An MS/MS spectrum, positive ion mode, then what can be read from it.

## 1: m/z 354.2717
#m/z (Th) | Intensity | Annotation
95.0844 | 24 | C7H11+
97.0638 | 8 | C6H9O+
97.0995 | 13 | C7H13+
100.1109 | 100 | C6H14N+
104.0507 | 11 | C7H6N+
109.0642 | 10 | C7H9O+
109.1010 | 8 | C8H13+
112.0750 | 8 | C6H10NO+
114.0901 | 20 | C6H12NO+
115.0866 | 10 | C5H11N2O+
120.0795 | 29 | C8H10N+
121.0992 | 9 | C9H13+
126.0906 | 19 | C7H12NO+
128.1064 | 31 | C7H14NO+
129.1016 | 69 | C6H13N2O+
131.1177 | 27 | C6H15N2O+
142.0866 | 14 | C7H12NO2+
147.1132 | 17 | C6H15N2O2+
156.1012 | 31 | C8H14NO2+
162.0909 | 15 | C10H12NO+
166.0881 | 10 | 
199.1795 | 10 | C11H23N2O+
210.1499 | 13 | C12H20NO2+
227.1756 | 16 | 
234.1839 | 14 | C15H24NO+
239.1858 | 10 | 
243.1830 | 8 | C16H23N2+
257.1973 | 13 | 
275.2104 | 11 | C17H27N2O+
290.7231 | 8 | 
309.7480 | 9 | 
322.7487 | 12 | 
331.7581 | 26 | 
340.2583 | 19 | C18H34N3O3+
349.2750 | 26 | 
349.7742 | 9 | 
Call: Ion formula probably C19H36N3O3+. Retention 6.4 min.

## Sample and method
Sample origin: Photorhabdus or Xenorhabdus
Mass spectrometer: impact
Preparation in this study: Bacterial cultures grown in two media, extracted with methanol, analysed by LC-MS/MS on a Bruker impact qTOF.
Study design: A screen of 114 Photorhabdus and Xenorhabdus strains from Thailand, each extracted with methanol after growth in two different media. The aim is to profile the secondary metabolites of the strains.
This injection: extract: methanol; material: bacterial culture extract; method: Bruker impact qTOF LC-MS/MS
Study: PhotoXeno Thai screen
